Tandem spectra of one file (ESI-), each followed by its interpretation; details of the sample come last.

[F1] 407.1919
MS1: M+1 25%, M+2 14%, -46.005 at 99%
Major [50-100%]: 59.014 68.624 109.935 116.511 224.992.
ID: Best ion formula, uncertain: C18H31O10-. Some main peaks are unassigned, so the spectrum may be mixed. tR 105 s. Collision energy 30.

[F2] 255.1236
Moderate [15-50%]: 206.773. Major [50-100%]: 87.009 [C3H3O3- (C10H16O2 lost)] 255.124 [C13H19O5- (precursor)].
ID: Ion formula C13H19O5-; adduct and structure open. This scan alone may not settle the call. The spectrum may be mixed. tR 105 s. Collision energy 30.
Possible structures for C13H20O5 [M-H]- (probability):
  CC1(C(=O)O)OC1(CCC(=O)O)C1CCCCC1: 0.15
  not listed: 0.85

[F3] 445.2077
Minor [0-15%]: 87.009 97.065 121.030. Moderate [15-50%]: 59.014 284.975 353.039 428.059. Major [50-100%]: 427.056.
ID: Reads as metal adduct ion. The spectrum may be mixed. tR 106 s. Collision energy 30.

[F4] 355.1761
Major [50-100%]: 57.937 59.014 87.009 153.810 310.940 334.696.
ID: Best ion formula, uncertain: C18H27O7-. This scan alone may not settle the call. The spectrum may be mixed. tR 106 s. Collision energy 30.

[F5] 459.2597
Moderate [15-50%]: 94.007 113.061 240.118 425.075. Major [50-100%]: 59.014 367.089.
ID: No formula scored well. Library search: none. The spectrum may be mixed. tR 106 s. Collision energy 30.

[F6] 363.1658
Moderate [15-50%]: 99.045 [C5H7O2-] 220.909 313.921. Major [50-100%]: 59.014 [C2H3O2-].
ID: Best ion formula, uncertain: C16H27O9-. The spectrum may be mixed. tR 106 s. Collision energy 30.

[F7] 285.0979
Moderate [15-50%]: 67.909 79.977 87.009 [C3H3O3- (C10H14O4 lost)] 89.123 154.010. Major [50-100%]: 59.014 [C2H3O2-].
ID: Best ion formula, uncertain: C13H17O7-. The spectrum may be mixed. tR 106 s. Collision energy 30.

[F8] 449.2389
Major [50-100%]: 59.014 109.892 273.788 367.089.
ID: Best ion formula, uncertain: C21H37O10-. This ion alone may not settle the call. Some main peaks are unassigned, so the spectrum may be mixed. The spectrum may be mixed. tR 106 s. Collision energy 30.

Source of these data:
Organism or sample type: Caenorhabditis elegans
Instrument: Thermo Orbitrap ID-X Tribrid
Study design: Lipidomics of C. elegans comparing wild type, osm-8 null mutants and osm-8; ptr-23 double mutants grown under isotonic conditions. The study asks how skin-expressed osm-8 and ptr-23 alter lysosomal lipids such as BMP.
Material: whole worms (day 1 adults)
Medium: NGM plates with OP50, 51 mM NaCl
Genotype: wild type
Method: negative mode lipidomics, C18
Time: day 1 adult
Dataset: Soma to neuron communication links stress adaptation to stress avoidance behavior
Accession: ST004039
